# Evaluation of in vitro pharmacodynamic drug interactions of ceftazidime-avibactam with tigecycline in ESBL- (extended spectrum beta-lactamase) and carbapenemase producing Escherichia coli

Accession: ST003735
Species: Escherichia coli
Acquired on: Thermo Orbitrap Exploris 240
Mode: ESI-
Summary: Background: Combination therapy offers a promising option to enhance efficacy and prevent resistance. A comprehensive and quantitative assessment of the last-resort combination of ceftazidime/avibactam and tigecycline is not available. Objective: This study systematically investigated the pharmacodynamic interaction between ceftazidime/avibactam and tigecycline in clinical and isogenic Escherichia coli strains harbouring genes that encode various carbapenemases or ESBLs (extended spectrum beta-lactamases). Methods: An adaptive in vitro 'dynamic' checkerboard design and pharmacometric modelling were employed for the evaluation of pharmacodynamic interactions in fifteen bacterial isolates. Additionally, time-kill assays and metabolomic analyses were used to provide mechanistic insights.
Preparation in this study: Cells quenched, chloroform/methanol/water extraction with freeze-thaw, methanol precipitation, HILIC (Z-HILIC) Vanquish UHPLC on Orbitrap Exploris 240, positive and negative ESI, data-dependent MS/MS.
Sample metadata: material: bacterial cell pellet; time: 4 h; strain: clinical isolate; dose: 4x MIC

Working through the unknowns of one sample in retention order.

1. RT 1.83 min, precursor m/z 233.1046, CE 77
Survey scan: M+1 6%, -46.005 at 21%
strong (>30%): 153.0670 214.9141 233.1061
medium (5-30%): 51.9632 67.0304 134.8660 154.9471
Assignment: Ion formula C11H13N4O2-; adduct and structure open.

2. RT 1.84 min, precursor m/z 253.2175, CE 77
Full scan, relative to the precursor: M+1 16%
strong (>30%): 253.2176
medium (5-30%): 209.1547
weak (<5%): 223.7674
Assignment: Likely formula C16H30O2 ([M-H]-, ion C16H29O2-). A better scan would help confirm this.
Peaks: 209.1547 C13H21O2- (loss of C3H8) | 253.2176 precursor

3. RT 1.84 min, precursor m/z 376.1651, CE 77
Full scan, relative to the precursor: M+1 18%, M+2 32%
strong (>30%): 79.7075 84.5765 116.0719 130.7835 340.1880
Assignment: Ion formula C16H27ClN3O5-; adduct and structure open. Another ion of the same compound would help confirm this. Some main peaks are unassigned, so the spectrum may be mixed.

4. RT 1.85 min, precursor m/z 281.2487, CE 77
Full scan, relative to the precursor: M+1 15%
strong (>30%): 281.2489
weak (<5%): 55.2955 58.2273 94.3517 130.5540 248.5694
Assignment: Tentative composition C18H33O2-. A better scan would help confirm this.

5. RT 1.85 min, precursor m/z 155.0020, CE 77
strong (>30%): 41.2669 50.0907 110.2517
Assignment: Tentative composition C3H7O5S-. A better scan would help confirm this. Some main peaks are unassigned, so the spectrum may be mixed.

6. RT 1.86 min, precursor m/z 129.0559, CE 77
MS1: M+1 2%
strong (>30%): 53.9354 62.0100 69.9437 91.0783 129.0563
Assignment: Ion formula C6H9O3-; adduct and structure open.

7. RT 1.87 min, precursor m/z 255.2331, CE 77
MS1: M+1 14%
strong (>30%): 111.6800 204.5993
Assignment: Ion formula C16H31O2-; adduct and structure open. A better scan would help confirm this. Some main peaks are unassigned, so the spectrum may be mixed.

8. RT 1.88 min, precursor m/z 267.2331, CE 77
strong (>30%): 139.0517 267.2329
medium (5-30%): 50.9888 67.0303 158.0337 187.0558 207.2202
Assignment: Tentative composition C17H31O2-. Some main peaks are unassigned, so the spectrum may be mixed. The spectrum may be mixed.

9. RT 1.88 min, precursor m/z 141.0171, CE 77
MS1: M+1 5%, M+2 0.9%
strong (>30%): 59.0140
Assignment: Tentative composition C4H6NaO4-. Another ion of the same compound would help confirm this.
Peaks: 59.0140 C2H3O2- (loss of C2H3NaO2)

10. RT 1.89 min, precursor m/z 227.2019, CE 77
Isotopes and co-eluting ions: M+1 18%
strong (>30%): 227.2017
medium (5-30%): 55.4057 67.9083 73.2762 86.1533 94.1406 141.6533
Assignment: Ion formula C14H27O2-; adduct and structure open. A better scan would help confirm this.

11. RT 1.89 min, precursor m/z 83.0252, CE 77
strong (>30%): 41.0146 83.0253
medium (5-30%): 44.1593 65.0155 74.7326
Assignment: Likely formula C3H4N2O ([M-H]-, ion C3H3N2O-). A better scan would help confirm this.
Chance of each structure for C3H4N2O [M-H]-: N-cyanoacetamide, CC(=O)NC#N 0.33 | none of these 0.67
Peaks: 65.0155 C3HN2- (loss of H2O) | 83.0253 precursor

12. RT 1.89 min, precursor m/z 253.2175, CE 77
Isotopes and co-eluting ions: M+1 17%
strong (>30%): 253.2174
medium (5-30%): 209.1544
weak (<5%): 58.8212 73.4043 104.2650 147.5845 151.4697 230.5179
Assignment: Ion formula C16H29O2-; adduct and structure open. A better scan would help confirm this.

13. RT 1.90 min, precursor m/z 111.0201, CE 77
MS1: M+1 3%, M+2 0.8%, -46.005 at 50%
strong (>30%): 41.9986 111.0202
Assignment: Ion formula C4H3N2O2-; adduct and structure open. A better scan would help confirm this.
Peaks: 41.9986 CNO- (loss of C3H3NO) | 111.0202 precursor

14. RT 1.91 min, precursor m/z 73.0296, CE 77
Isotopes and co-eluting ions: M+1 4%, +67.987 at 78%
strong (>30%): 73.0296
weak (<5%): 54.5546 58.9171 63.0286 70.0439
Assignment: Ion formula C3H5O2-; adduct and structure open.

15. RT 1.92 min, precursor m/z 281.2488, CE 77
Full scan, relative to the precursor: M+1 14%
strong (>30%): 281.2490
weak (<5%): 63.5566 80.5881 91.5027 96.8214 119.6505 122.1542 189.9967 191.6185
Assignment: Ion formula C18H33O2-; adduct and structure open. A better scan would help confirm this.

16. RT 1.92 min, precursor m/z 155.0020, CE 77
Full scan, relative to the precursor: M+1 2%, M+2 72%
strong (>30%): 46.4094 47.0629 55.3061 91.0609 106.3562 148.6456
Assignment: Tentative composition C3H7O5S-. A better scan would help confirm this. Some main peaks are unassigned, so the spectrum may be mixed.

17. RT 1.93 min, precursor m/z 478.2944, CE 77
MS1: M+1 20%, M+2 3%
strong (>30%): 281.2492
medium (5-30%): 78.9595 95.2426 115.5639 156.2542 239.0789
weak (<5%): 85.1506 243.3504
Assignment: Probably LPE 18:1, C23H46NO7P, as [M-H]-.
Peaks: 78.9595 O3P- | 281.2492 C18H33O2-

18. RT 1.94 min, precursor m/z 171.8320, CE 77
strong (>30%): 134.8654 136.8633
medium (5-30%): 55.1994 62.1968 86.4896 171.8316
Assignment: Reads as inorganic or metal-containing ion. A better scan would help confirm this.

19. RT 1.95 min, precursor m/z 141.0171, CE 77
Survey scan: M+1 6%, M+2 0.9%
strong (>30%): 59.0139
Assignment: Ion formula C4H6NaO4-; adduct and structure open. Another ion of the same compound would help confirm this.
Peaks: 59.0139 C2H3O2- (loss of C2H3NaO2)

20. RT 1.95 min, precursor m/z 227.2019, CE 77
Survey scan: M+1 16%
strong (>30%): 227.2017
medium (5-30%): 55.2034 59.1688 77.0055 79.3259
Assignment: Tentative composition C14H27O2-. A better scan would help confirm this.

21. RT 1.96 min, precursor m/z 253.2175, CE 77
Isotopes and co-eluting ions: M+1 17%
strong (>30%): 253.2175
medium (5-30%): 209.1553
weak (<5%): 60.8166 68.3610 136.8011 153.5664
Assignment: Likely formula C16H30O2 ([M-H]-, ion C16H29O2-). A better scan would help confirm this.
Peaks: 209.1553 C13H21O2- (loss of C3H8) | 253.2175 precursor

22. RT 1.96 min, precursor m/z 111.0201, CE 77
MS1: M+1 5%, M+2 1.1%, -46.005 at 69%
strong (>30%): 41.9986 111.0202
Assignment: Ion formula C4H3N2O2-; adduct and structure open. A better scan would help confirm this.
Peaks: 41.9986 CNO- (loss of C3H3NO) | 111.0202 precursor

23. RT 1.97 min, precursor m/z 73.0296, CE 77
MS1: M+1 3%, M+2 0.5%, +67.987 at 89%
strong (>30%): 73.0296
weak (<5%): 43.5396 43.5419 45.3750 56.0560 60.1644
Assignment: Ion formula C3H5O2-; adduct and structure open. A better scan would help confirm this.

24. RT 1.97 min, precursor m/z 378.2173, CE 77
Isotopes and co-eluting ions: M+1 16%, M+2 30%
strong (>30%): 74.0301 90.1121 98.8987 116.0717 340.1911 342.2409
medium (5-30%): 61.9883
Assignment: Ion formula C17H33ClN3O4-; adduct and structure open. A better scan would help confirm this.
Peaks: 116.0717 C5H10NO2- | 342.2409 C17H32N3O4- (loss of HCl)

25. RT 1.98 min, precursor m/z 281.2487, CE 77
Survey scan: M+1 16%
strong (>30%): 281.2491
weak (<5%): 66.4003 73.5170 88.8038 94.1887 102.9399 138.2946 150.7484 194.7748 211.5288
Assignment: Tentative composition C18H33O2-. A better scan would help confirm this.

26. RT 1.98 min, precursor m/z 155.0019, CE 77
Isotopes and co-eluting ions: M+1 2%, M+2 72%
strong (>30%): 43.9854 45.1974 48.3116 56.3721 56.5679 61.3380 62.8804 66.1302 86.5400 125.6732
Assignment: Tentative composition C3H7O5S-. A better scan would help confirm this. Some main peaks are unassigned, so the spectrum may be mixed.

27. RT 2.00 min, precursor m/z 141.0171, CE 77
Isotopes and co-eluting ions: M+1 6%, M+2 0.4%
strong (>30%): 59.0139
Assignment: Tentative composition C4H6NaO4-. Another ion of the same compound would help confirm this.
Peaks: 59.0139 C2H3O2- (loss of C2H3NaO2)

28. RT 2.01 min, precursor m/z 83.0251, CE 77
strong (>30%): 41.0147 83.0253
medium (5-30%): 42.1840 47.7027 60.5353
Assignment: Likely formula C3H4N2O ([M-H]-, ion C3H3N2O-). A better scan would help confirm this.
Chance of each structure for C3H4N2O [M-H]-: N-cyanoacetamide, CC(=O)NC#N 0.12 | none of these 0.88

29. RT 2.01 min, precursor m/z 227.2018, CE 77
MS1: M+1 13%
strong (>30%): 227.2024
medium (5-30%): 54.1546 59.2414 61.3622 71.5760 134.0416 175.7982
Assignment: Tentative composition C14H27O2-. A better scan would help confirm this.

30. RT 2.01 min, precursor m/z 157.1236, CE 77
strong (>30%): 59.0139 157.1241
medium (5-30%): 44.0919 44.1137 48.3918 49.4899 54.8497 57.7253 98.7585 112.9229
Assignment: Likely formula C9H18O2 ([M-H]-, ion C9H17O2-). The spectrum may be mixed.
Chance of each structure for C9H18O2 [M-H]-: 3-ethyl-3,4-dimethylpentanoic acid, CCC(C)(CC(=O)O)C(C)C 0.04 | 3,5,5-trimethyl-hexanoic acid, CC(CC(=O)O)CC(C)(C)C 0.04 | Heptyl acetate, CCCCCCCOC(C)=O 0.04 | none of these 0.88
Peaks: 59.0139 C2H3O2- (loss of C7H14) | 157.1241 precursor

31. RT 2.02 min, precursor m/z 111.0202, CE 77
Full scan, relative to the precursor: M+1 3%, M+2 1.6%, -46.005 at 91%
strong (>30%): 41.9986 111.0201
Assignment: Ion formula C4H3N2O2-; adduct and structure open. A better scan would help confirm this.
Peaks: 41.9986 CNO- (loss of C3H3NO) | 111.0201 precursor

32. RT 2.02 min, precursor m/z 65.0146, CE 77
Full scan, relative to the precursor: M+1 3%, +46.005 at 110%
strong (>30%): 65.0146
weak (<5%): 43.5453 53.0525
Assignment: Ion formula C3HN2-; adduct and structure open. Another ion of the same compound would help confirm this.

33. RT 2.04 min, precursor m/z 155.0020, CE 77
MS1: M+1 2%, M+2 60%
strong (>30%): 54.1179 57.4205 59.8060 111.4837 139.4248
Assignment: Tentative composition C3H7O5S-. A better scan would help confirm this. Some main peaks are unassigned, so the spectrum may be mixed.

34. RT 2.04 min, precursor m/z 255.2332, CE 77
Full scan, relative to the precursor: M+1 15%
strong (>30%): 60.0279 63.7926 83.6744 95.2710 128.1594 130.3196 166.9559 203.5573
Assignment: Ion formula C16H31O2-; adduct and structure open. Possibly formed in the source. Some main peaks are unassigned, so the spectrum may be mixed.
